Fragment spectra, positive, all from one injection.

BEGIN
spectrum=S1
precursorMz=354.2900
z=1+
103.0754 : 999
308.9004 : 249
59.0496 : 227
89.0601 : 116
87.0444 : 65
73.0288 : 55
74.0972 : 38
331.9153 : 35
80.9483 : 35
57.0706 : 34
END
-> Fragments with one fitting formula: 103.0754 C5H11O2+, 89.0601 C4H9O2+, 87.0444 C4H7O2+, 73.0288 C3H5O2+, 59.0496 C3H7O+. Retention 242 s.

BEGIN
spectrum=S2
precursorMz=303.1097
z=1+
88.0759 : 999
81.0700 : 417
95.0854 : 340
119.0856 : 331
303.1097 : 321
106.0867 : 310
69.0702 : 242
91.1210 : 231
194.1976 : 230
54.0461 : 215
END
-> Fragments with one fitting formula: 119.0856 C9H11+, 106.0867 C4H12NO2+, 95.0854 C7H11+, 88.0759 C4H10NO+, 81.0700 C6H9+, 69.0702 C5H9+. Tentative formulas, best first: C14H15N4O4+ 0.13. Retention 243 s.

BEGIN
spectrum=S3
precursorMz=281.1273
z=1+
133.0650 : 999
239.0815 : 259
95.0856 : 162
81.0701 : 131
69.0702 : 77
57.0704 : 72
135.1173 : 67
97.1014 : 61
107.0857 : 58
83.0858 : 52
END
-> Losses from the precursor: C3H6 to 239.0815. Fragments with one fitting formula: 135.1173 C10H15+, 107.0857 C8H11+, 97.1014 C7H13+, 95.0856 C7H11+, 83.0858 C6H11+, 81.0701 C6H9+, 69.0702 C5H9+, 57.0704 C4H9+. Retention 244 s.

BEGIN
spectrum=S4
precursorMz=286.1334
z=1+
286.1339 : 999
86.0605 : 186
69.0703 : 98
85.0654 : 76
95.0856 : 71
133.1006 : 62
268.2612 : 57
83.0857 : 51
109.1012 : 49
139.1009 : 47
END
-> Fragments with one fitting formula: 109.1012 C8H13+, 95.0856 C7H11+, 86.0605 C4H8NO+, 85.0654 C5H9O+, 83.0857 C6H11+, 69.0703 C5H9+. Retention 249 s.

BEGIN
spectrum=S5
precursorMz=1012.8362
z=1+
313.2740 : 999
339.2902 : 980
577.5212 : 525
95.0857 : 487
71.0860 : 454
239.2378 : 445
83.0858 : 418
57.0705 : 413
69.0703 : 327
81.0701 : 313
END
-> Fragments with one fitting formula: 95.0857 C7H11+, 83.0858 C6H11+, 81.0701 C6H9+, 71.0860 C5H11+, 69.0703 C5H9+, 57.0705 C4H9+. Retention 444 s.

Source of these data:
Source given for the study: environmental samples
Acquired on: Q Exactive
Study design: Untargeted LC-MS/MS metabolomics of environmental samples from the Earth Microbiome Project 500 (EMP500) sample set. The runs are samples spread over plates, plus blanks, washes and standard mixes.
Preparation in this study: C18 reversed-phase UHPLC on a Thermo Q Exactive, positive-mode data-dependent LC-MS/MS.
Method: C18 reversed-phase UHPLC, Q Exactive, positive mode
Study: EMP 500 Metabolomics
Tags: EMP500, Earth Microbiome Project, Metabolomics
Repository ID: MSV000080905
